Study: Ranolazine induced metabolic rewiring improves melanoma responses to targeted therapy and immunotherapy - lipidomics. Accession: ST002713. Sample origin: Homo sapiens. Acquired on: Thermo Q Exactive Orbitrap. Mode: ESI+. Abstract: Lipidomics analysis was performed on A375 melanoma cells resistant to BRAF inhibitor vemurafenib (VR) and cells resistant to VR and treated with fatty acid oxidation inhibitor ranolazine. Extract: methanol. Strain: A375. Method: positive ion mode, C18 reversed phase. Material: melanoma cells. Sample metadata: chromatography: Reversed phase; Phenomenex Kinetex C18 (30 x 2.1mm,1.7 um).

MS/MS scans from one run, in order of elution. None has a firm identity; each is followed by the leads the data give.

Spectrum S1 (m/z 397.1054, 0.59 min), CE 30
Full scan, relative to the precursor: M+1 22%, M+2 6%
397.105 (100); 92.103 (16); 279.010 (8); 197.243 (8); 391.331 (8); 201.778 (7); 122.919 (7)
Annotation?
Tentative composition C20H22KO6+. Another ion of the same compound would help confirm this.

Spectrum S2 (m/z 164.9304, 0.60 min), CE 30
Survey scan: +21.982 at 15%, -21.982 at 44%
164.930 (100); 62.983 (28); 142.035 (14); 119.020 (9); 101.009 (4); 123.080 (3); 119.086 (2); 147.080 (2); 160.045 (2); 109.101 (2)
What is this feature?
No formula scored well. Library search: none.

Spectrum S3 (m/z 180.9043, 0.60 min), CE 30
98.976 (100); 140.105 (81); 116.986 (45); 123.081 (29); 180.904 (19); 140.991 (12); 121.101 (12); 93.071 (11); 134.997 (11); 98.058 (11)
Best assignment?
No formula scored well. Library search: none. The spectrum may be mixed.

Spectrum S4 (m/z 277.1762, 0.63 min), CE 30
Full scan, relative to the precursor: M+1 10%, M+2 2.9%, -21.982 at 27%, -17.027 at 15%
277.176 (100) C12H25N2O5+ precursor; 174.113 (74) C8H16NO3+; 100.076 (30) C5H10NO+; 199.935 (20); 130.086 (19) C6H12NO2+; 92.104 (19); 63.096 (18); 58.974 (14)
Identity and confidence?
Tentative composition C12H25N2O5+.

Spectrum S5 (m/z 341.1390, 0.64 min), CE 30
91.055 (100) C7H7+; 207.112 (19); 92.101 (18); 285.751 (18); 91.901 (15); 56.905 (15)
Best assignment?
Tentative composition C20H21O5+. This scan alone may not settle the call. The spectrum may be mixed.

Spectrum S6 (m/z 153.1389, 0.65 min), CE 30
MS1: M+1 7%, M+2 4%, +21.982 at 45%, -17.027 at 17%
153.139 (100) C9H17N2+ precursor; 111.081 (16); 93.071 (14) C7H9+ (loss of C2H8N2); 107.086 (13) C8H11+ (loss of CH6N2); 135.080 (6); 95.050 (6); 124.100 (5); 79.055 (3) C6H7+ (loss of C3H10N2); 83.061 (3) C4H7N2+ (loss of C5H10)
What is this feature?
Tentative composition C9H17N2+.

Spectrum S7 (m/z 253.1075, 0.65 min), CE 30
69.034 (100) C4H5O+; 147.066 (20) C6H11O4+; 83.086 (15) C6H11+; 85.011 (15); 61.029 (15) C2H5O2+; 71.021 (13)
What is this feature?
[M+H]+ of C13H16O5; probably CCOC(=O)C1CC(=O)C(=C(O)C2CC2)C(=O)C1 or a near isomer. This scan alone may not settle the call. The spectrum may be mixed.
Candidates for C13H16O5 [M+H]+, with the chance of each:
  CCOC(=O)C1CC(=O)C(=C(O)C2CC2)C(=O)C1, p=36%
  OC1COC2COC(c3ccccc3)OC2C1O, p=6%
  COC1OC2COC(c3ccccc3)OC2C1O, p=5%
  none of these, p=53%

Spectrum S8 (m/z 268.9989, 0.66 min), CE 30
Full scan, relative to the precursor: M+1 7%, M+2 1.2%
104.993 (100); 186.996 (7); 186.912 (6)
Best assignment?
Reads as salt cluster ion (C6H9O6Na4+). This scan alone may not settle the call.

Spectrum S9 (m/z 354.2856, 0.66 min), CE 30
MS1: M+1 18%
103.076 (100) C5H11O2+; 59.050 (24) C3H7O+; 124.084 (13); 188.244 (11)
Best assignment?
Tentative composition C17H40NO6+. This scan alone may not settle the call.
Candidates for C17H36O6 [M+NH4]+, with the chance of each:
  CCCCCCOCCOCCOCCOCCOCCOC, p=14%
  none of these, p=86%

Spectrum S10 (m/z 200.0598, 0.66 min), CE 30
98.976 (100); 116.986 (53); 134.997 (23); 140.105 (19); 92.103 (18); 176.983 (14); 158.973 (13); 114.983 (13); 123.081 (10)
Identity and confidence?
Reads as calcium adduct ion (CaC7H14NO3+). The spectrum may be mixed.

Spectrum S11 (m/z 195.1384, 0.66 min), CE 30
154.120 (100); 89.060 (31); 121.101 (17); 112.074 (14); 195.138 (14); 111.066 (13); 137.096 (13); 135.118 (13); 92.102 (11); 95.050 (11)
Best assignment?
Tentative composition C12H19O2+. Much of the strong signal is not assigned to this ion. The spectrum may be mixed.

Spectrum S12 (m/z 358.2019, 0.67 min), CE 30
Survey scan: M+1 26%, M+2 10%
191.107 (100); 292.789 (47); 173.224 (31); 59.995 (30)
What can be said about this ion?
The ion is C21H28NO4+. Much of the strong signal is not assigned to this ion.

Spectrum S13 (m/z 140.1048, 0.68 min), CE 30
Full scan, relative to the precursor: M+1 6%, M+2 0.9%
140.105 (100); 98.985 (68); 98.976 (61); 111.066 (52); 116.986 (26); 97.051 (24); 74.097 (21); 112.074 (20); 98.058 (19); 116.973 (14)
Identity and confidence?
Mass differences fit C2H4 to 112.074, C3H6 to 98.058. Low-mass fragments fit 97.051 C3H5N4+, 74.097 C4H12N+. No formula scored well. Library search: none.

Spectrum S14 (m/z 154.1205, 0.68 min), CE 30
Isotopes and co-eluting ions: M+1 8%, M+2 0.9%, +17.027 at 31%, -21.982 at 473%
154.121 (100) C7H17NNaO+ precursor; 111.066 (72); 125.082 (53); 112.074 (22) C4H11NNaO+ (loss of C3H6); 126.090 (15) C5H13NNaO+ (loss of C2H4); 72.082 (11) C4H10N+ (loss of C3H7NaO); 84.082 (11) C5H10N+ (loss of C2H7NaO); 59.074 (9); 58.066 (7) C3H8N+ (loss of C4H9NaO); 62.055 (7)
Which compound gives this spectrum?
Tentative composition C7H17NNaO+. This scan alone may not settle the call.
Candidates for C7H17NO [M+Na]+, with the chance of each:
  N,N-diethylpropan-2-amine oxide, CC[N+]([O-])(CC)C(C)C, p=18%
  N,N-diethylpropan-1-amine oxide, CCC[N+]([O-])(CC)CC (in silico), p=5%
  none of these, p=77%

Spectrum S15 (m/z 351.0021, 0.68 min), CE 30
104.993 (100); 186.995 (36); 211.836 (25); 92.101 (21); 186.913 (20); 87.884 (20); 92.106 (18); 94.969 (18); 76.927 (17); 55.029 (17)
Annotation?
Reads as salt cluster ion (C8H12O8Na5+). This scan alone may not settle the call. The spectrum may be mixed.

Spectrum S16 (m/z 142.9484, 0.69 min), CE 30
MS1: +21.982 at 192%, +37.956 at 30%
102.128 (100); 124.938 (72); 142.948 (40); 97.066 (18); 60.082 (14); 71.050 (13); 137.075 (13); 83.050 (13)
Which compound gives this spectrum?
Mass differences fit H2O to 124.938. No formula scored well. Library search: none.

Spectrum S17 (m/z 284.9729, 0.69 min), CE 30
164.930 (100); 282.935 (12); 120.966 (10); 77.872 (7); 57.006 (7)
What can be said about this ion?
Likely inorganic or metal-containing ion. The spectrum may be mixed.

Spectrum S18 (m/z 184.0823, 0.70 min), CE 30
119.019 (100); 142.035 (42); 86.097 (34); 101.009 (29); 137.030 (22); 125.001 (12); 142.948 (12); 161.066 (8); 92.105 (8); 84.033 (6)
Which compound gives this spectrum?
Mass differences fit C3H6 to 142.035. No formula scored well. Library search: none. The spectrum may be mixed.

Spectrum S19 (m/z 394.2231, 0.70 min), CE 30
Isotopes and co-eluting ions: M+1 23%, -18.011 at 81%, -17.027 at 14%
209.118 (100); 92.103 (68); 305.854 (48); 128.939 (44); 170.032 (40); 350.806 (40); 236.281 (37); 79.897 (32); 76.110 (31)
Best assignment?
Tentative composition C21H32NO6+. This scan alone may not settle the call. Much of the strong signal is not assigned to this ion.

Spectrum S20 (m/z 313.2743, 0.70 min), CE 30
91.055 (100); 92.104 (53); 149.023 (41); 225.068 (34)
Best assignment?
Tentative composition C19H37O3+. The spectrum may be mixed.

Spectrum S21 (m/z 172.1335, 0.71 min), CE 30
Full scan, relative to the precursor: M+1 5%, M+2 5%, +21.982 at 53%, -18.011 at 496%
172.133 (100) C9H18NO2+ precursor; 154.123 (94) C9H16NO+ (loss of H2O); 112.076 (33) C6H10NO+ (loss of C3H8O); 72.082 (18) C4H10N+; 111.117 (16) C8H15+ (loss of CH3NO2); 58.066 (15) C3H8N+; 130.086 (13) C6H12NO2+ (loss of C3H6); 53.977 (10)
Annotation?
C9H18NO2+; most likely C9H17NO2 as [M+H]+. No structure assigned.

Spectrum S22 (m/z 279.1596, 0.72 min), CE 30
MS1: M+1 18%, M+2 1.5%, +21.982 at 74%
149.024 (100) C8H5O3+; 57.071 (27) C4H9+; 137.058 (3); 180.904 (3); 199.819 (3); 167.035 (3); 219.858 (3); 112.012 (3); 151.844 (2); 61.893 (2)
What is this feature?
[M+H]+ of C16H22O4; a weak lead is Dibutyl phthalate, CCCCOC(=O)c1ccccc1C(=O)OCCCC or something close to it.
Candidates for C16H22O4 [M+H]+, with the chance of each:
  Dibutyl phthalate, CCCCOC(=O)c1ccccc1C(=O)OCCCC, p=54%
  Diisobutyl phthalate, CC(C)COC(=O)c1ccccc1C(=O)OCC(C)C, p=11%
  none of these, p=35%

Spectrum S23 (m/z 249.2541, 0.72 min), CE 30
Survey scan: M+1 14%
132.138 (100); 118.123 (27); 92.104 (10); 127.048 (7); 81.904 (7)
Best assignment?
Low-mass fragments fit 132.138 C7H18NO+, 118.123 C6H16NO+. No formula scored well. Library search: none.

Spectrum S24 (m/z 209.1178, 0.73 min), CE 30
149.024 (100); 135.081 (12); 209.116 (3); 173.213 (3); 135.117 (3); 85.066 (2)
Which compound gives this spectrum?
The ion is C12H17O3+. May be an in-source fragment. Much of the strong signal is not assigned to this ion. The spectrum may be mixed.

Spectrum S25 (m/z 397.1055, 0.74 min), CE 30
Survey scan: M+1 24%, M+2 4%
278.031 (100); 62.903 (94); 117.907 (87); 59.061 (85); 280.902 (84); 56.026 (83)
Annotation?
Tentative composition C20H22KO6+. Another ion of the same compound would help confirm this. Much of the strong signal is not assigned to this ion.

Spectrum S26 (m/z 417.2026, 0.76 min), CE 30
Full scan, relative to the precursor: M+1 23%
59.061 (100) C2H7N2+; 92.103 (5); 268.338 (4); 108.957 (3)
Which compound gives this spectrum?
Tentative composition C22H29N2O6+. Another ion of the same compound would help confirm this.

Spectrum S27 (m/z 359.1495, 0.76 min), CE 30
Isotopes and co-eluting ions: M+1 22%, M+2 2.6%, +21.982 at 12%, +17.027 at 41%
91.055 (100) C7H7+; 69.034 (5) C4H5O+; 105.034 (4) C7H5O+; 81.034 (4); 92.102 (2); 59.061 (2)
What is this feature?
C20H23O6+; most likely C20H22O6 as [M+H]+. No structure assigned.
Candidates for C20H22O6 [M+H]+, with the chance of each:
  OCC(O)C1OC(c2ccccc2)OC2COC(c3ccccc3)OC21, p=30%
  OC1COC(c2ccccc2)OC2COC(c3ccccc3)OC2C1O, p=4%
  OCC1OC(c2ccccc2)OC2C(CO)OC(c3ccccc3)OC12, p=3%
  OCC1OC(c2ccccc2)OC1C1OC(c2ccccc2)OC1CO, p=3%
  OCC1OC(c2ccccc2)OC(C2COC(c3ccccc3)O2)C1O, p=3%
  none of these, p=57%

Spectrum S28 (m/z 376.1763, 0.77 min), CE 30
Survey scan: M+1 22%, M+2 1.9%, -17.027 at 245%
91.055 (100) C7H7+; 69.034 (41) C4H5O+; 147.065 (38) C6H11O4+; 129.055 (31) C6H9O3+; 135.081 (28) C9H11O+; 107.050 (27) C7H7O+; 191.107 (24); 92.104 (22); 250.905 (20); 131.872 (19)
Which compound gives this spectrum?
C20H26NO6+; most likely C20H22O6 as [M+NH4]+. No structure assigned. This scan alone may not settle the call.
Candidates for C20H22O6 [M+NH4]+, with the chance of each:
  OCC(O)C1OC(c2ccccc2)OC2COC(c3ccccc3)OC21, p=14%
  OCC1OC(c2ccccc2)OC2C(CO)OC(c3ccccc3)OC12, p=8%
  OCC1OC(c2ccccc2)OCC(O)C2OC(c3ccccc3)OC12, p=5%
  OC1COC(c2ccccc2)OCC2OC(c3ccccc3)OC2C1O, p=5%
  OC1COC(c2ccccc2)OC(C2COC(c3ccccc3)O2)C1O, p=5%
  none of these, p=63%

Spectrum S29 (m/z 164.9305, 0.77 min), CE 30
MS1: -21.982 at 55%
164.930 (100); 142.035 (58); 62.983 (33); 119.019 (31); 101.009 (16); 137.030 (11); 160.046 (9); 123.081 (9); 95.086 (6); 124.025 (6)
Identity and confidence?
No formula scored well. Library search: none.

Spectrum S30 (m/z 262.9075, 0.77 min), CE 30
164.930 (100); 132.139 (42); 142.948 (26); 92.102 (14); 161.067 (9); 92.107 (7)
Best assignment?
Likely inorganic or metal-containing ion. The spectrum may be mixed.

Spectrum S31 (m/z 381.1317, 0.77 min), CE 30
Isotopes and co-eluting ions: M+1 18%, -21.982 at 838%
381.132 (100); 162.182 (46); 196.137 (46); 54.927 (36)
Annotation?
Tentative composition C20H22NaO6+. Another ion of the same compound would help confirm this. Much of the strong signal is not assigned to this ion.

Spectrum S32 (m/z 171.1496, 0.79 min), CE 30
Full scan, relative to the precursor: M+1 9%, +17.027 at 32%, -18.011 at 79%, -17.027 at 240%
171.150 (100) C9H19N2O+ precursor; 89.072 (68) C3H9N2O+ (loss of C6H10); 72.045 (46) C3H6NO+ (loss of C6H13N); 83.086 (15) C6H11+ (loss of C3H8N2O); 125.096 (12) C8H13O+ (loss of CH6N2); 111.081 (8) C7H11O+ (loss of C2H8N2); 153.091 (7); 107.086 (6) C8H11+ (loss of CH8N2O)
Annotation?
Tentatively 3-Cyclohexyl-1,1-dimethylurea, CN(C)C(=O)NC1CCCCC1 (C9H18N2O, [M+H]+).
Candidates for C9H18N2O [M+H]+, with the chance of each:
  3-Cyclohexyl-1,1-dimethylurea, CN(C)C(=O)NC1CCCCC1, p=65%
  none of these, p=35%

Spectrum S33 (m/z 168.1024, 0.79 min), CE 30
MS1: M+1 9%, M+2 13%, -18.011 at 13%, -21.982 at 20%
109.065 (100) C7H9O+ (loss of C2H5NO); 168.102 (91) C9H14NO2+ precursor; 126.092 (85) C7H12NO+ (loss of C2H2O); 123.081 (26) C8H11O+ (loss of CH3NO); 151.076 (18) C9H11O2+ (loss of NH3); 92.101 (13); 150.027 (12)
What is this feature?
C9H14NO2+; most likely C9H13NO2 as [M+H]+. No structure assigned.
Candidates, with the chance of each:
  Azaspirodecanedione, O=C1CC2(CCCC2)CC(=O)N1 as [M+H]+, p=48%
  p-Tolyl acetate, CC(=O)Oc1ccc(C)cc1 as [M+NH4]+, p=12%
  o-Tolyl acetate, CC(=O)Oc1ccccc1C as [M+NH4]+, p=4%
  none of these, p=36%

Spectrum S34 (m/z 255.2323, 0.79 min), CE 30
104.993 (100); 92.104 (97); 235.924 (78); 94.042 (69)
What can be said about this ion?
Tentative composition C16H31O2+. Much of the strong signal is not assigned to this ion. The spectrum may be mixed.
